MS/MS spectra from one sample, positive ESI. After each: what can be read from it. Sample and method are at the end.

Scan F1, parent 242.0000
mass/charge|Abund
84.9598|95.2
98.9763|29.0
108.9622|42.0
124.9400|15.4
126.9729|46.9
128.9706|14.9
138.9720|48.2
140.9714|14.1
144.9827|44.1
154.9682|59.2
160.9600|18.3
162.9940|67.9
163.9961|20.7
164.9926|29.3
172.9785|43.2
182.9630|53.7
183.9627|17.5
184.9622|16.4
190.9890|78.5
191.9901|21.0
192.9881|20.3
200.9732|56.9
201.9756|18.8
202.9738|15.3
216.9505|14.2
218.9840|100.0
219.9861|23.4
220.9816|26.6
Likely inorganic or metal-containing ion. (p = 0.80). It comes off at 13 s.

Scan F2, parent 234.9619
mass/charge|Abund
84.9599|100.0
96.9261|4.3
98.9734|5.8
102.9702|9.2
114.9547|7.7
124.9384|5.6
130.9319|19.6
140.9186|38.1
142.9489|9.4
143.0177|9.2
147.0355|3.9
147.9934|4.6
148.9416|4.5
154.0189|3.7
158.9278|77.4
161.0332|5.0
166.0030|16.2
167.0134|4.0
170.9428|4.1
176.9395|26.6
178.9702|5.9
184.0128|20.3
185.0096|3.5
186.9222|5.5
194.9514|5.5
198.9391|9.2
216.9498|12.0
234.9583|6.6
Likely inorganic or metal-containing ion. (p = 0.80). It comes off at 13 s.

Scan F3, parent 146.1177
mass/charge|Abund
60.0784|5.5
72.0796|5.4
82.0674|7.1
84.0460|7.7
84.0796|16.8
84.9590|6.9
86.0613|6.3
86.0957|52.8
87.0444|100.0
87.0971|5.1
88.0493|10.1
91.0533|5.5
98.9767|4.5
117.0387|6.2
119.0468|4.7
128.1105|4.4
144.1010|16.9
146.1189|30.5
The ion is C7H16NO2+. A better scan would help confirm this. (p = 0.98). It comes off at 16 s.
Annotated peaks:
  m/z 146.1189 C7H16NO2+ (precursor)
  m/z 87.0444 C4H7O2+ (loss of C3H9N)
  m/z 86.0957 C5H12N+ (loss of C2H4O2)

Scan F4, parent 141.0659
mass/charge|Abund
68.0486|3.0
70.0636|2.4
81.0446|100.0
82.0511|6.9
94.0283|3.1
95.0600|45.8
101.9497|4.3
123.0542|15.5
Likely imidazole propionate, O=C(O)CCc1c[nH]cn1 (C6H8N2O2, [M+H]+). (p = 0.71). It comes off at 16 s.
Structure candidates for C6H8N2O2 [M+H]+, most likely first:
  imidazole propionate, O=C(O)CCc1c[nH]cn1: 71%
  none of these: 29%
Annotated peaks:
  m/z 95.0600 C5H7N2+ (loss of CH2O2)
  m/z 81.0446 C4H5N2+ (loss of C2H4O2)

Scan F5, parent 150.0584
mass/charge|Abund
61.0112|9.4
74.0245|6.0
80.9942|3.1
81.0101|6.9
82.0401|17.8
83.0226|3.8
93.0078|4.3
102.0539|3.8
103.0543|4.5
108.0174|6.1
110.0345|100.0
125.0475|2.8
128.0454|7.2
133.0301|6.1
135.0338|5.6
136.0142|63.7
Tentative composition C5H12NO2S+. Some main peaks are unassigned, so the spectrum may be mixed. It comes off at 19 s.

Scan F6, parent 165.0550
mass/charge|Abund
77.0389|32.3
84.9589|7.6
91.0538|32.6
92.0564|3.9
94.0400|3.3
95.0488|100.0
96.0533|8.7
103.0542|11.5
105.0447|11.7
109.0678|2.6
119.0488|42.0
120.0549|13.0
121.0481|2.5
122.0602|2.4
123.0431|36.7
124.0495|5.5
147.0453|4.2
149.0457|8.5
Tentative composition C9H9O3+. A better scan would help confirm this. (p = 0.76). It comes off at 20 s.
Annotated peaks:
  m/z 123.0431 C7H7O2+ (loss of C2H2O)
  m/z 119.0488 C8H7O+ (loss of CH2O2)
  m/z 103.0542 C8H7+ (loss of CH2O3)
  m/z 95.0488 C6H7O+ (loss of C3H2O2)
  m/z 91.0538 C7H7+ (loss of C2H2O3)
  m/z 77.0389 C6H5+ (loss of C3H4O3)

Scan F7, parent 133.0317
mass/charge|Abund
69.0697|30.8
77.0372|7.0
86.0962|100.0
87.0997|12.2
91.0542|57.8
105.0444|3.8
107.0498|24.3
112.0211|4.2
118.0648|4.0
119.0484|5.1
By mass alone: 69.0697 C5H9+. No formula scored well. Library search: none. It comes off at 20 s.

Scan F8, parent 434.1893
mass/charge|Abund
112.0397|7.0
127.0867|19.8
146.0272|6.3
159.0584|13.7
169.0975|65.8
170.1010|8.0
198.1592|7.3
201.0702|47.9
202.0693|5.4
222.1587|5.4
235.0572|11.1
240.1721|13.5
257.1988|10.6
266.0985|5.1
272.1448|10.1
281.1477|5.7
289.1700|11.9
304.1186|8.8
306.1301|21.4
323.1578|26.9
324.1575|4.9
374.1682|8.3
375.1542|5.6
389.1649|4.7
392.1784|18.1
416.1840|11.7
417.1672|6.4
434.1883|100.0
Ion C17H32N5O4S2+, likely [M+H]+ of C17H31N5O4S2; structure open. Likely class: Carboxylic acids and derivatives. (p = 0.83). It comes off at 25 s.
Annotated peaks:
  m/z 434.1883 C17H32N5O4S2+ (precursor)
  m/z 392.1784 C15H30N5O3S2+ (loss of C2H2O)
  m/z 374.1682 C15H28N5O2S2+ (loss of C2H4O2)
  m/z 324.1575 C16H26N3S2+ (loss of CH6N2O4)
  m/z 323.1578 C12H27N4O2S2+ (loss of C5H5NO2)
  m/z 306.1301 C12H24N3O2S2+ (loss of C5H8N2O2)
  m/z 304.1186 C11H20N4O4S+•
  m/z 289.1700 C12H25N4O2S+ (loss of C5H7NO2S)
  m/z 266.0985 C9H20N3O2S2+ (loss of C8H12N2O2)
  m/z 202.0693 C12H12NS+
  m/z 198.1592 C10H20N3O+
  m/z 169.0975 C8H13N2O2+
  m/z 159.0584 C6H11N2OS+
  m/z 146.0272 C5H8NO2S+
  m/z 127.0867 C6H11N2O+
  m/z 112.0397 C5H6NO2+

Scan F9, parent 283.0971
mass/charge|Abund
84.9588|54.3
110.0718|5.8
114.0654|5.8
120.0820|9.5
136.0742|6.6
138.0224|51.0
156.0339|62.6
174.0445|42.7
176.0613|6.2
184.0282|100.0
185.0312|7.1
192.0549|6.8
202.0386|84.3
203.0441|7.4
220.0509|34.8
Reads as calcium adduct ion (CaC11H19N2O4+). (p = 0.78). It comes off at 32 s.

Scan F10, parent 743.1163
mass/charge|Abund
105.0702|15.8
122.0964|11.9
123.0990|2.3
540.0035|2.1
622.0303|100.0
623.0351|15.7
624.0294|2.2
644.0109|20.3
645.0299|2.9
By mass alone: 122.0964 C8H12N+, 105.0702 C8H9+. No formula scored well. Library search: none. It comes off at 41 s.

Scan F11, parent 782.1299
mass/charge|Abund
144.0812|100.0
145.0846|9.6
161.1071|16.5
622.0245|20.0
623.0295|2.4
By mass alone: 161.1071 C10H13N2+, 144.0812 C10H10N+. No formula scored well. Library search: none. It comes off at 68 s.

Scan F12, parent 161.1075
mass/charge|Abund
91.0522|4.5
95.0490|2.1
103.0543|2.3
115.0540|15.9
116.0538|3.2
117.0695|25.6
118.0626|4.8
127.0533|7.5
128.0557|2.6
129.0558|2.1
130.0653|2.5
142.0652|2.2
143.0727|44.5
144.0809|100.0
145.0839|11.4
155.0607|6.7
Likely Tryptamine, NCCc1c[nH]c2ccccc12 (C10H12N2, [M+H]+). (p = 0.83). It comes off at 70 s.
Structure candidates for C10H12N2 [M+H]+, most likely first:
  Tryptamine, NCCc1c[nH]c2ccccc12: 83%
  none of these: 17%
Annotated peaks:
  m/z 144.0809 C10H10N+ (loss of NH3)
  m/z 143.0727 C10H9N+•
  m/z 117.0695 C9H9+ (loss of CH4N2)
  m/z 115.0540 C9H7+ (loss of CH6N2)

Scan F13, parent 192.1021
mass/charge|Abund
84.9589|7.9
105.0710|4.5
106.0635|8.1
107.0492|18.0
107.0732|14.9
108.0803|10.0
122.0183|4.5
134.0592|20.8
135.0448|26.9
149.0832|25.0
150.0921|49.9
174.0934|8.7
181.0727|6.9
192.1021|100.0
The ion is C11H14NO2+. A better scan would help confirm this. (p = 0.98). It comes off at 145 s.
Annotated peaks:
  m/z 192.1021 C11H14NO2+ (precursor)
  m/z 150.0921 C9H12NO+ (loss of C2H2O)
  m/z 149.0832 C9H11NO+•
  m/z 135.0448 C8H7O2+ (loss of C3H7N)
  m/z 134.0592 C8H8NO+ (loss of C3H6O)
  m/z 108.0803 C7H10N+ (loss of C4H4O2)
  m/z 107.0732 C7H9N+•
  m/z 107.0492 C7H7O+ (loss of C4H7NO)

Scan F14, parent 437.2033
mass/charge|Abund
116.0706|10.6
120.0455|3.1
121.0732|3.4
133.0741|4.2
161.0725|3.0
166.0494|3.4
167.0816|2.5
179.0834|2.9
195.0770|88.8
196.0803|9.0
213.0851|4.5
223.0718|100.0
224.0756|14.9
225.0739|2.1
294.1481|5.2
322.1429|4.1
Tentative composition C20H29N4O7+. (p = 0.58). It comes off at 148 s.
Annotated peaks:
  m/z 294.1481 C19H20NO2+ (loss of CH9N3O5)
  m/z 223.0718 C10H11N2O4+
  m/z 195.0770 C9H11N2O3+
  m/z 116.0706 C5H10NO2+

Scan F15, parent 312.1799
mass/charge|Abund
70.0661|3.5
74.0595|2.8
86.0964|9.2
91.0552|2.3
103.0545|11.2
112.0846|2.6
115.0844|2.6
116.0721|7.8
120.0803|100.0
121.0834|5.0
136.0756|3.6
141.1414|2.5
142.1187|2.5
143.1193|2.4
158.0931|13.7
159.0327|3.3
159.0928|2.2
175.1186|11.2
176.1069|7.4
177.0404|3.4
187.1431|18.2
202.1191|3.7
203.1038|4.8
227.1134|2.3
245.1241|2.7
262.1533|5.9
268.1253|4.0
By mass alone: 120.0803 C8H10N+, 103.0545 C8H7+, 86.0964 C5H12N+. Possible markers: 120.0803 (phenylalanine immonium). Formula candidates: C16H26NO5+, score 0.28. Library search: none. It comes off at 158 s.

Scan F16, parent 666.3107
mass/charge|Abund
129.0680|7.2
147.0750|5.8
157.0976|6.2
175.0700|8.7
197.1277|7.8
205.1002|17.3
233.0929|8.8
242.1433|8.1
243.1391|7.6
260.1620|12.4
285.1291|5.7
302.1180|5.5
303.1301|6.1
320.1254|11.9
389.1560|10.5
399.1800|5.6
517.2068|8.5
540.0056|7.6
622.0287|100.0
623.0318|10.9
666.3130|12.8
Tentative composition C26H48N7O11S+. A better scan would help confirm this. Some main peaks are unassigned, so the spectrum may be mixed. It comes off at 159 s.

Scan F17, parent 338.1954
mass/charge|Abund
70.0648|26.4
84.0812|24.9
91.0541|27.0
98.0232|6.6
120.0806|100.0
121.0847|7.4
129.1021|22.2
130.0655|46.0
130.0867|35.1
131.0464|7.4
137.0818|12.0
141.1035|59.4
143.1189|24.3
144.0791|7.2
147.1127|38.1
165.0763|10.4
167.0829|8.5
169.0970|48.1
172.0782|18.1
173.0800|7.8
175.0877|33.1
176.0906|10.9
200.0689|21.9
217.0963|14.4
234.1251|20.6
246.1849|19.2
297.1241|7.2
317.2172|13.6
By mass alone: 147.1127 C6H15N2O2+, 130.0867 C6H12NO2+, 130.0655 C9H8N+, 129.1021 C6H13N2O+, 120.0806 C8H10N+, 98.0232 C4H4NO2+, 91.0541 C7H7+, 84.0812 C5H10N+, 70.0648 C4H8N+. Possible markers: 130.0655 (indole methylene), 120.0806 (phenylalanine immonium), 91.0541 (benzyl or tropylium). No formula scored well. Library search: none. It comes off at 162 s.

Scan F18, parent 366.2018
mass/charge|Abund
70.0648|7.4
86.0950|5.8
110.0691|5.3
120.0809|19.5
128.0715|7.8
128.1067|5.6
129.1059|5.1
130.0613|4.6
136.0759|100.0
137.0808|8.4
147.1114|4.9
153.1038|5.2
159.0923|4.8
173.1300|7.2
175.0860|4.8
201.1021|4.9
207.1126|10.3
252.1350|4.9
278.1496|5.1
Ion C18H28N3O5+, likely [M+H]+ of C18H27N3O5; structure open. (p = 0.94). It comes off at 165 s.
Structure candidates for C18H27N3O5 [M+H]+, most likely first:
  Ala-Tyr-Leu, CC(C)CC(NC(=O)C(Cc1ccc(O)cc1)NC(=O)C(C)N)C(=O)O: 5%
  Ala-Tyr-Ile, CCC(C)C(NC(=O)C(Cc1ccc(O)cc1)NC(=O)C(C)N)C(=O)O: 4%
  Tyr-Ala-Leu, CC(C)CC(NC(=O)C(C)NC(=O)C(N)Cc1ccc(O)cc1)C(=O)O: 4%
  none of these: 87%
Annotated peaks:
  m/z 278.1496 C14H20N3O3+ (loss of C4H8O2)
  m/z 252.1350 C12H18N3O3+ (loss of C6H10O2)
  m/z 207.1126 C11H15N2O2+ (loss of C7H13NO3)
  m/z 201.1021 C12H13N2O+ (loss of C6H15NO4)
  m/z 175.0860 C10H11N2O+ (loss of C8H17NO4)
  m/z 159.0923 C10H11N2+
  m/z 136.0759 C8H10NO+
  m/z 130.0613 C4H8N3O2+
  m/z 128.1067 C7H14NO+
  m/z 128.0715 C6H10NO2+
  m/z 120.0809 C8H10N+
  m/z 70.0648 C4H8N+

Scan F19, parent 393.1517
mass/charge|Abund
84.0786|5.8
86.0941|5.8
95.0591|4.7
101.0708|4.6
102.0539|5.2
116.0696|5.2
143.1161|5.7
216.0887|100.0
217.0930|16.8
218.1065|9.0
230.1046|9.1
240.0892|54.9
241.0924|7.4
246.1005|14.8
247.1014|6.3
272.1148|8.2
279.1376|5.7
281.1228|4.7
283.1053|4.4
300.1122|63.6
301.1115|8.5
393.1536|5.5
Tentatively COC(=O)NC(C(=O)OC)C(O)Cc1c(C)nc2n(C)c3nc[nH]c3c(=O)n12 (C16H20N6O6, [M+H]+). (p = 0.63). It comes off at 167 s.
Structure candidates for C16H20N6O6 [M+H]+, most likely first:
  COC(=O)NC(C(=O)OC)C(O)Cc1c(C)nc2n(C)c3nc[nH]c3c(=O)n12: 63%
  COC(=O)NC(CC(O)c1c(C)nc2n(C)c3nc[nH]c3c(=O)n12)C(=O)OC (in silico): 3%
  none of these: 34%
Annotated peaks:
  m/z 393.1536 C16H21N6O6+ (precursor)
  m/z 272.1148 C13H14N5O2+ (loss of C3H7NO4)
  m/z 246.1005 C13H14N2O3+•
  m/z 240.0892 C14H12N2O2+•
  m/z 216.0887 C10H10N5O+ (loss of C6H11NO5)
  m/z 101.0708 C4H9N2O+

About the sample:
Organism: Acinonyx jubatus
Acquired on: maXis
Material: feces
Treatment: Special Beef diet
Health: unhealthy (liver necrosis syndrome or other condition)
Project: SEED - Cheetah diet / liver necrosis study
Tags: cheetah, liver, diet, food, fecal
